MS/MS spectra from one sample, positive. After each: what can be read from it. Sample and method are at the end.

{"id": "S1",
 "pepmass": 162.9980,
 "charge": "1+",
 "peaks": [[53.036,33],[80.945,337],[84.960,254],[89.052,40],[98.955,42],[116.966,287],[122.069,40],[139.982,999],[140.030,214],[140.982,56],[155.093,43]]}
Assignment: Reads as inorganic or metal-containing ion. Estimated probability 0.80. Retention time: 2.2 min.

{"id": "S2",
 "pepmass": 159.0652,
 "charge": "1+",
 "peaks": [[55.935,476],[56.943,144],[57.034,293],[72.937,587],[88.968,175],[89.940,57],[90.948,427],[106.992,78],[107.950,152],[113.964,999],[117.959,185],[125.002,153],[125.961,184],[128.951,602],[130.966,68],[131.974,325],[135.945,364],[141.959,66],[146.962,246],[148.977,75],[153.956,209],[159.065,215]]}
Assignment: Best ion formula, uncertain: C7H11O4+. This scan alone may not settle the call. Some main peaks are unassigned, so the spectrum may be mixed. Retention time: 1.9 min.

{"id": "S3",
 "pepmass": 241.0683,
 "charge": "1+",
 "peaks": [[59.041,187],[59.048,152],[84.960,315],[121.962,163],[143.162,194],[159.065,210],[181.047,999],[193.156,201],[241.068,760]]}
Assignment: [M+Na]+ of C9H14O6; best candidate, uncertain: triacetin, CC(=O)OCC(COC(C)=O)OC(C)=O. Estimated probability 0.55. Retention time: 2.1 min.
Fragment ions: 59.048 C3H7O+ loss of C6H7NaO5; 159.065 C7H11O4+ loss of C2H3NaO2; 181.047 C7H10NaO4+ loss of C2H4O2; 241.068 precursor
Structure candidates for C9H14O6 [M+Na]+, most likely first: triacetin, CC(=O)OCC(COC(C)=O)OC(C)=O (0.55); dimethyl 3-acetyloxypentanedioate, COC(=O)CC(CC(=O)OC)OC(C)=O (0.04); none of these (0.41)

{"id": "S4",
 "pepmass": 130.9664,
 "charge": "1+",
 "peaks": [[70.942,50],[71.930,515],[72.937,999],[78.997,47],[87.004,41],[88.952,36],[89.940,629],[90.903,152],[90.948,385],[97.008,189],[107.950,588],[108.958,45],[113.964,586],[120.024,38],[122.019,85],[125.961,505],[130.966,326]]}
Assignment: Reads as inorganic or metal-containing ion. Estimated probability 0.80. Retention time: 2.1 min.

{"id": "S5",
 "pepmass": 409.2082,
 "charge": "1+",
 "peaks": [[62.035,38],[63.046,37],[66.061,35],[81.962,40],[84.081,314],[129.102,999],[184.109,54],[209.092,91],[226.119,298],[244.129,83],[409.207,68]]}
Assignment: Likely Asp-Lys-Phe, NCCCCC(NC(=O)C(N)CC(=O)O)C(=O)NC(Cc1ccccc1)C(=O)O or a close isomer (C19H28N4O6, [M+H]+). Class: Polypeptides. Estimated probability 0.72. Retention time: 2.1 min.
Fragment ions: 84.081 C5H10N+; 129.102 C6H13N2O+; 184.109 C8H14N3O2+; 209.092 C10H13N2O3+; 226.119 C10H16N3O3+ loss of C9H13NO3; 244.129 C10H18N3O4+ loss of C9H11NO2; 409.207 precursor
Structure candidates for C19H28N4O6 [M+H]+, most likely first: Asp-Lys-Phe, NCCCCC(NC(=O)C(N)CC(=O)O)C(=O)NC(Cc1ccccc1)C(=O)O (0.72); none of these (0.28)

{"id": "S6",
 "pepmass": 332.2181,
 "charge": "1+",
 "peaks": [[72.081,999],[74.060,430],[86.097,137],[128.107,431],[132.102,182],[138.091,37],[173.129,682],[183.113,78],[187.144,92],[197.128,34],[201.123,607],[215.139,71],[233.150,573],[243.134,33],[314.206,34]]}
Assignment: C15H30N3O5+; most likely C15H29N3O5 as [M+H]+. No structure assigned. Class: Polypeptides. Estimated probability 1.00. Retention time: 2.4 min.
Fragment ions: 72.081 C4H10N+; 74.060 C3H8NO+; 86.097 C5H12N+; 128.107 C7H14NO+; 132.102 C6H14NO2+; 173.129 C8H17N2O2+ loss of C7H13NO3; 183.113 C9H15N2O2+ loss of C6H15NO3; 187.144 C9H19N2O2+ loss of C6H11NO3; 201.123 C9H17N2O3+ loss of C6H13NO2; 215.139 C10H19N2O3+ loss of C5H11NO2; 233.150 C10H21N2O4+ loss of C5H9NO
Structure candidates for C15H29N3O5 [M+H]+, most likely first: Val-Thr-Leu, CC(C)CC(NC(=O)C(NC(=O)C(N)C(C)C)C(C)O)C(=O)O (0.16); Val-Thr-Ile, CCC(C)C(NC(=O)C(NC(=O)C(N)C(C)C)C(C)O)C(=O)O (0.06); none of these (0.78)

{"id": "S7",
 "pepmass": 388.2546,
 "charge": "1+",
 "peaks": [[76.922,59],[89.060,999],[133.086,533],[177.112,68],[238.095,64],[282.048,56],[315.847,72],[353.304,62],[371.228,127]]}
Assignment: [M+NH4]+ of C16H34O9, probably Octaethylene glycol, OCCOCCOCCOCCOCCOCCOCCOCCO. Class: Organooxygen compounds. Estimated probability 0.89. Retention time: 2.5 min.
Fragment ions: 89.060 C4H9O2+ from *CCOCCO; 133.086 C6H13O3+ from *CCOCCOCCO; 177.112 C8H17O4+ from *CCOCCOCCOCCO; 371.228 C16H35O9+ loss of NH3
Structure candidates for C16H34O9 [M+NH4]+, most likely first: Octaethylene glycol, OCCOCCOCCOCCOCCOCCOCCOCCO (0.89); none of these (0.11)

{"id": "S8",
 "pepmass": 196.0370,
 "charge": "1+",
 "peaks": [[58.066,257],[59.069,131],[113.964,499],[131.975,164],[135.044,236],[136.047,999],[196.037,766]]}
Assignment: Best ion formula, uncertain: C10H7NNaO2+. This ion alone may not settle the call. Retention time: 2.0 min.

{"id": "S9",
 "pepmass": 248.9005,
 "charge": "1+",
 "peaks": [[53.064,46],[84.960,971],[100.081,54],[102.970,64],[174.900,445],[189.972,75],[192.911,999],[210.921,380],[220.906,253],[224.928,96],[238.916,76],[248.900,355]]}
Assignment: Reads as inorganic or metal-containing ion. Estimated probability 0.80. Retention time: 2.1 min.

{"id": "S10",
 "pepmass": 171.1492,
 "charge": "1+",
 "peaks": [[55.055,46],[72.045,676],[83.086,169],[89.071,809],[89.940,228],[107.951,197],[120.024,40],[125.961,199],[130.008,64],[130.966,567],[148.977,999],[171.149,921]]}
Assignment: Best ion formula, uncertain: C9H19N2O+. Retention time: 2.5 min.

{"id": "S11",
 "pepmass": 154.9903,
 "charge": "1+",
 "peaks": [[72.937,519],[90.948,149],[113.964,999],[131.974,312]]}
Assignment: Reads as inorganic or metal-containing ion. Estimated probability 0.80. Retention time: 2.2 min.

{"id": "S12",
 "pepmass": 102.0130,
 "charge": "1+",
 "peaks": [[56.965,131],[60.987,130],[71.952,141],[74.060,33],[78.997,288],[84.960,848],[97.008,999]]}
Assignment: Reads as inorganic or metal-containing ion. Estimated probability 0.80. Retention time: 1.7 min.

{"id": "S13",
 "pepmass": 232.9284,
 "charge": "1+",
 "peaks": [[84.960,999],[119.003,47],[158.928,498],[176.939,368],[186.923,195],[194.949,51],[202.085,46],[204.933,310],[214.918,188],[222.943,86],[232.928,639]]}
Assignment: Reads as inorganic or metal-containing ion. Estimated probability 0.80. Retention time: 2.5 min.

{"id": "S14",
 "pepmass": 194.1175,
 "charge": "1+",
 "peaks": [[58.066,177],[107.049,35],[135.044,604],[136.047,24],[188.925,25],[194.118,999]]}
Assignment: [M]+ of C11H16NO2; best candidate, uncertain: (4-carboxyphenyl)methyl-trimethylazanium, C[N+](C)(C)Cc1ccc(C(=O)O)cc1. Estimated probability 0.58. Retention time: 1.8 min.
Fragment ions: 58.066 C3H8N+ loss of C8H8O2; 107.049 C7H7O+ loss of C4H9NO; 135.044 C8H7O2+ loss of C3H9N; 194.118 precursor
Structure candidates for C11H16NO2 [M]+, most likely first: (4-carboxyphenyl)methyl-trimethylazanium, C[N+](C)(C)Cc1ccc(C(=O)O)cc1 (0.58); (3-carboxyphenyl)methyl-trimethylazanium, C[N+](C)(C)Cc1cccc(C(=O)O)c1 (0.06); none of these (0.36)

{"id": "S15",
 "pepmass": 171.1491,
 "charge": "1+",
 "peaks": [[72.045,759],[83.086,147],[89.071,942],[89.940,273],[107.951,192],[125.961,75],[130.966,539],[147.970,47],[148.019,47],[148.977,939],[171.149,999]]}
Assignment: [M+H]+ of C9H18N2O; best candidate, uncertain: 3-Cyclohexyl-1,1-dimethylurea, CN(C)C(=O)NC1CCCCC1. Retention time: 2.0 min.

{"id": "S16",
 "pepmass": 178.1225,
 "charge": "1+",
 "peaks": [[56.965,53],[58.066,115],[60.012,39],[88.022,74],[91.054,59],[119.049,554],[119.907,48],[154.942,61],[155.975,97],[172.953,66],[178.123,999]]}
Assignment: The ion is C11H16NO+. This scan alone may not settle the call. Estimated probability 0.97. Retention time: 1.9 min.
Fragment ions: 58.066 C3H8N+ loss of C8H8O; 91.054 C7H7+ loss of C4H9NO; 119.049 C8H7O+ loss of C3H9N; 178.123 precursor
Structure candidates for C11H16NO [M]+, most likely first: (2-formylphenyl)methyl-trimethylazanium, C[N+](C)(C)Cc1ccccc1C=O (0.25); (3-formylphenyl)methyl-trimethylazanium, C[N+](C)(C)Cc1cccc(C=O)c1 (0.20); trimethyl(phenacyl)azanium, C[N+](C)(C)CC(=O)c1ccccc1 (0.09); none of these (0.46)

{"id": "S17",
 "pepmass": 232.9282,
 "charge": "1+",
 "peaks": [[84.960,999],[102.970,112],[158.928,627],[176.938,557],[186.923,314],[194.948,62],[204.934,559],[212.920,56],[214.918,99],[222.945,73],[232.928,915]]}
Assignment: Reads as inorganic or metal-containing ion. Estimated probability 0.80. Retention time: 2.0 min.

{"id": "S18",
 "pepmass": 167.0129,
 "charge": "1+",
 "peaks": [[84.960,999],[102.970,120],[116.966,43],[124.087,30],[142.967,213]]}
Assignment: Reads as inorganic or metal-containing ion. Estimated probability 0.80. Retention time: 2.2 min.

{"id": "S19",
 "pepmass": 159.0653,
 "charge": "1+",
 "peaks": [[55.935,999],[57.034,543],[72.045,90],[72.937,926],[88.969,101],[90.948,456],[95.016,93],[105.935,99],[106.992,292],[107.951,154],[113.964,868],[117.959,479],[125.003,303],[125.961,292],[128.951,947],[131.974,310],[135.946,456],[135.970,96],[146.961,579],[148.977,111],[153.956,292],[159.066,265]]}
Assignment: Best ion formula, uncertain: C7H11O4+. This scan alone may not settle the call. Some main peaks are unassigned, so the spectrum may be mixed. Retention time: 2.5 min.

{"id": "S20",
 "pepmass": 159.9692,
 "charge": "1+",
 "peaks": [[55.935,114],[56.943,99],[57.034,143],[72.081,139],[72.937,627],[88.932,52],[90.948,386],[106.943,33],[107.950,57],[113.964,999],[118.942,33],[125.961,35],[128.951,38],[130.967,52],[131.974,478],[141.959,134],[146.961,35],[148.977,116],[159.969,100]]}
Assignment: Reads as inorganic or metal-containing ion. Estimated probability 0.80. Retention time: 1.7 min.

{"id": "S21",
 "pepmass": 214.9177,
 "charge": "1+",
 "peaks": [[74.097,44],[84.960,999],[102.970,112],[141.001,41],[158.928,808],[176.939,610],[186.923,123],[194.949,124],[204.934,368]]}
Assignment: Reads as inorganic or metal-containing ion. Estimated probability 0.80. Retention time: 2.2 min.

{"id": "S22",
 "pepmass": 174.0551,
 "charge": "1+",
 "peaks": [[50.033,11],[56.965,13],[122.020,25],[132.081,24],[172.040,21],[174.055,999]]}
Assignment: Best ion formula, uncertain: C10H8NO2+. This scan alone may not settle the call. Retention time: 2.0 min.

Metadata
Organism: Mus musculus
Instrument: Q Exactive
Preparation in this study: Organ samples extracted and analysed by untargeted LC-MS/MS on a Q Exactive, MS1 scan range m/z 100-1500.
Study design: Mice received a single intraperitoneal dose of ampicillin, vancomycin or PBS control, and organs were sampled 1 or 6 days later. This dataset holds non-gut and urogenital organ samples, analysed by untargeted LC-MS/MS to see how antibiotics change the metabolome across the body.
Sex: female
Project: ABX 3D Mouse Plates 22-28
